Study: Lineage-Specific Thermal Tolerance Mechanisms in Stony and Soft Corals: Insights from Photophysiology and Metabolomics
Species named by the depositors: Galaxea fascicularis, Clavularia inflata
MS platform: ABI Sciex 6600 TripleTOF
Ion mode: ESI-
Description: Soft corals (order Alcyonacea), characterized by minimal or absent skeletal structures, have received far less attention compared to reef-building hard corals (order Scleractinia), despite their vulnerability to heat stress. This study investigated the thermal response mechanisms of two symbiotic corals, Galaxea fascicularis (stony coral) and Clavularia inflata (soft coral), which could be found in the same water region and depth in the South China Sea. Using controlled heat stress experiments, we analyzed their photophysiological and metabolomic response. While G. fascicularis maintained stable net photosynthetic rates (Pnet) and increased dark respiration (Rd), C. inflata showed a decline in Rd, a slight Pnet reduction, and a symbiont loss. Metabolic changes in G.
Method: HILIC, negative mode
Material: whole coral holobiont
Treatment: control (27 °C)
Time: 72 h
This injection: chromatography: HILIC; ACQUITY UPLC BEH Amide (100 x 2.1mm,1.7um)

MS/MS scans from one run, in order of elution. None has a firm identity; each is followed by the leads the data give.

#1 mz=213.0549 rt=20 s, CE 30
strong (>30%): 93.035 [C6H5O- (C7H4O2 lost)] 213.056 [precursor]
medium (5-30%): 92.025
weak (<5%): 76.972 91.021 120.022 132.930 143.046 159.043 167.057 169.067 [C12H9O- (CO2 lost)] 171.042 176.886 185.061 [C12H9O2- (CO lost)] 211.043
Likely formula C13H10O3 ([M-H]-, ion C13H9O3-). This scan alone may not settle the call. (p = 0.88).
Chance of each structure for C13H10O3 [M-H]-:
3-Phenoxybenzoic acid, O=C(O)c1cccc(Oc2ccccc2)c1 0.35
4-phenoxybenzoic acid, O=C(O)c1ccc(Oc2ccccc2)cc1 0.09
2-Phenoxybenzoic acid, O=C(O)c1ccccc1Oc1ccccc1 0.04
not listed 0.52

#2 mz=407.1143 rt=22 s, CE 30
strong (>30%): 327.160 [C20H23O4- (SO3 lost)]
medium (5-30%): 283.172
weak (<5%): 173.058 212.084
Likely formula C20H24O7S ([M-H]-, ion C20H23O7S-). (p = 0.89)

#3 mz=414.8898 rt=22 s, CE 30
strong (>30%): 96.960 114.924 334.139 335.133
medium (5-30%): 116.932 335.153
Reads as inorganic or metal-containing ion. This scan alone may not settle the call. (p = 0.78)

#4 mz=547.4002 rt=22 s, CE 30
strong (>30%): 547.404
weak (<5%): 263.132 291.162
Best ion formula, uncertain: C33H55O6-. Another ion of the same compound would help confirm this.

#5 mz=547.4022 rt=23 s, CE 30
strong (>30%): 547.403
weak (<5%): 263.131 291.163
Best ion formula, uncertain: C33H55O6-. This scan alone may not settle the call.

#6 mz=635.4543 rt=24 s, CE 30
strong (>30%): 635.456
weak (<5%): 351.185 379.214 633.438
Best ion formula, uncertain: C37H63O8-. Another ion of the same compound would help confirm this.

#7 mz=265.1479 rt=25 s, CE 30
strong (>30%): 96.960 [HO4S- (C12H24 lost)] 265.148 [precursor]
weak (<5%): 79.958
Likely Dodecyl sulfate, CCCCCCCCCCCCOS(=O)(=O)O or a close isomer (C12H26O4S, [M-H]-). (p = 0.81).
Chance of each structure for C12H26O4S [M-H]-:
Dodecyl sulfate, CCCCCCCCCCCCOS(=O)(=O)O 0.81
not listed 0.19

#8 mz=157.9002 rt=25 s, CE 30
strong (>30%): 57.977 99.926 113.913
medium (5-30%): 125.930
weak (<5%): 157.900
Reads as inorganic or metal-containing ion. (p = 0.80)

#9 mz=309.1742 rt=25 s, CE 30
strong (>30%): 309.174 [precursor]
medium (5-30%): 96.960 [HO4S-]
weak (<5%): 79.957 122.974
Likely C12-ae1s (tentative), CCCCCCCCCCCCOCCOS(=O)(=O)O or a close isomer (C14H30O5S, [M-H]-). Likely class: Organic sulfuric acids and derivatives. (p = 0.81).
Chance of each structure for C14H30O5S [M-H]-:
C12-ae1s (tentative), CCCCCCCCCCCCOCCOS(=O)(=O)O 0.81
not listed 0.19

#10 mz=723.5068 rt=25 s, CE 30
strong (>30%): 723.508 [precursor]
weak (<5%): 439.236 [C23H35O8-] 677.460 [C39H65O9- (C2H6O lost)] 677.493 721.185
Best ion formula, uncertain: C41H71O10-. (p = 0.51).
Chance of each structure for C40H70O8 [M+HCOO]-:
Campechic Acid A, CCC(CC(C)CC(C)CC(C)C(=O)O)C(=O)C=C(O)C(C)CC(C)CC=CC(C)C(O)CC1CCC(C)(C2CCC(C)(C(C)O)O2)O1 0.15
not listed 0.85

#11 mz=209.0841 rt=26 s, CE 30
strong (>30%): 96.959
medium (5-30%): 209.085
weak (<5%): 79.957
Reads as inorganic or metal-containing ion. (p = 0.80)

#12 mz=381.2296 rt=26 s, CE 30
strong (>30%): 381.230 [precursor]
medium (5-30%): 96.960 [HO4S-]
weak (<5%): 79.957 126.907 353.199 [C16H33O6S- (C2H4 lost)]
Best ion formula, uncertain: C18H37O6S-. Another ion of the same compound would help confirm this. (p = 0.54)

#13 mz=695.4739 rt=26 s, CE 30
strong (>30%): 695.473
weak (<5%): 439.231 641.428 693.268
Best ion formula, uncertain: C39H67O10-. Another ion of the same compound would help confirm this.

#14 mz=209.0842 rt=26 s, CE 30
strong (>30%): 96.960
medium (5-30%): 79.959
Reads as inorganic or metal-containing ion. (p = 0.80)

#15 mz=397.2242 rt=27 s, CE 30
strong (>30%): 397.226 [precursor]
weak (<5%): 96.961 [HO4S-] 312.159
Best ion formula, uncertain: C18H37O7S-. This scan alone may not settle the call. (p = 0.70).
Chance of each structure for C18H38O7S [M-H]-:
2-[2-(2-dodecoxyethoxy)ethoxy]ethyl hydrogen sulfate, CCCCCCCCCCCCOCCOCCOCCOS(=O)(=O)O 0.28
9,10,18-trihydroxyoctadecan-8-yl hydrogen sulfate, CCCCCCCC(OS(=O)(=O)O)C(O)C(O)CCCCCCCCO 0.03
not listed 0.69

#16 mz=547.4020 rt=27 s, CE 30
strong (>30%): 547.402 [precursor]
weak (<5%): 263.130 [C15H19O4-] 281.148 291.162
Best ion formula, uncertain: C33H55O6-. This scan alone may not settle the call. (p = 0.83)

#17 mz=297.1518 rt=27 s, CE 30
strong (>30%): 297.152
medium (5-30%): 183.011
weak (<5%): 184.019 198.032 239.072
Ion formula C16H25O3S-; adduct and structure open. This scan alone may not settle the call.

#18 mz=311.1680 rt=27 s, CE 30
strong (>30%): 311.168 [precursor]
medium (5-30%): 183.011 [C8H7O3S- (C9H20 lost)]
weak (<5%): 184.019
Tentatively 4-undecan-3-ylbenzenesulfonic acid, CCCCCCCCC(CC)c1ccc(S(=O)(=O)O)cc1 or a related isomer (C17H28O3S, [M-H]-). Likely class: Benzene and substituted derivatives. (p = 0.51).
Chance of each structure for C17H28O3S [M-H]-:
4-undecan-2-ylbenzenesulfonic acid, CCCCCCCCCC(C)c1ccc(S(=O)(=O)O)cc1 0.14
4-undecan-3-ylbenzenesulfonic acid, CCCCCCCCC(CC)c1ccc(S(=O)(=O)O)cc1 0.05
C11-LAS, CCCCCCC(CCCC)c1ccc(S(=O)(=O)O)cc1 0.04
not listed 0.77

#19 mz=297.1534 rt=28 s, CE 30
strong (>30%): 297.153 [precursor]
medium (5-30%): 183.012 [C8H7O3S- (C8H18 lost)] 184.019 [C8H8O3S-•]
Tentatively 4-decan-3-ylbenzenesulfonic acid, CCCCCCCC(CC)c1ccc(S(=O)(=O)O)cc1 or a related isomer (C16H26O3S, [M-H]-). (p = 0.51).
Chance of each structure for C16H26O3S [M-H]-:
4-decan-2-ylbenzenesulfonic acid, CCCCCCCCC(C)c1ccc(S(=O)(=O)O)cc1 0.18
4-decan-3-ylbenzenesulfonic acid, CCCCCCCC(CC)c1ccc(S(=O)(=O)O)cc1 0.07
C10-LAS, CCCCCCC(CCC)c1ccc(S(=O)(=O)O)cc1 0.05
4-decan-5-ylbenzenesulfonic acid, CCCCCC(CCCC)c1ccc(S(=O)(=O)O)cc1 0.03
not listed 0.67

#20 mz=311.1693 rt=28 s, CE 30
strong (>30%): 311.169 [precursor]
medium (5-30%): 183.012 [C8H7O3S- (C9H20 lost)]
weak (<5%): 184.020 [C8H8O3S-•]
Tentatively 4-undecan-2-ylbenzenesulfonic acid, CCCCCCCCCC(C)c1ccc(S(=O)(=O)O)cc1 or a related isomer (C17H28O3S, [M-H]-). (p = 0.52).
Chance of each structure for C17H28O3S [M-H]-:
4-undecan-2-ylbenzenesulfonic acid, CCCCCCCCCC(C)c1ccc(S(=O)(=O)O)cc1 0.16
4-undecan-3-ylbenzenesulfonic acid, CCCCCCCCC(CC)c1ccc(S(=O)(=O)O)cc1 0.05
C11-LAS, CCCCCCC(CCCC)c1ccc(S(=O)(=O)O)cc1 0.04
not listed 0.75

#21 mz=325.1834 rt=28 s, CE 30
strong (>30%): 325.183 [precursor]
medium (5-30%): 183.011 [C8H7O3S- (C10H22 lost)]
weak (<5%): 96.960 184.020 [C8H8O3S-•]
Tentatively Dodecylbenzenesulfonic acid, CCCCCCCCCCCCc1ccc(S(=O)(=O)O)cc1 or a related isomer (C18H30O3S, [M-H]-). (p = 0.63).
Chance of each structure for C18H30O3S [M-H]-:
Dodecylbenzenesulfonic acid, CCCCCCCCCCCCc1ccc(S(=O)(=O)O)cc1 0.48
4-dodecan-3-ylbenzenesulfonic acid, CCCCCCCCCC(CC)c1ccc(S(=O)(=O)O)cc1 0.03
not listed 0.49

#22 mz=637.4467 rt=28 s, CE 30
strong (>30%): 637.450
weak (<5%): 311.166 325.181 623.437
Best ion formula, uncertain: C37H63O8-. What was isolated is the M+2 isotope of that ion. (p = 0.71)

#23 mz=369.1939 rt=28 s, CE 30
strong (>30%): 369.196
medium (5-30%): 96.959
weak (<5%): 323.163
Best ion formula, uncertain: C16H33O7S-. Another ion of the same compound would help confirm this.

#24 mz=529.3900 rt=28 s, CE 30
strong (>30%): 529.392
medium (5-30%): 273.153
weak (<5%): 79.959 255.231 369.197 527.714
Ion formula C33H53O5-; adduct and structure open. This scan alone may not settle the call.

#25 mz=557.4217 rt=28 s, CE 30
strong (>30%): 557.424 [precursor]
weak (<5%): 255.237 273.148 [C17H21O3-] 283.265 [C18H35O2-] 301.183 529.389 [C33H53O5- (C2H4 lost)]
Best ion formula, uncertain: C35H57O5-. Another ion of the same compound would help confirm this. (p = 0.86)
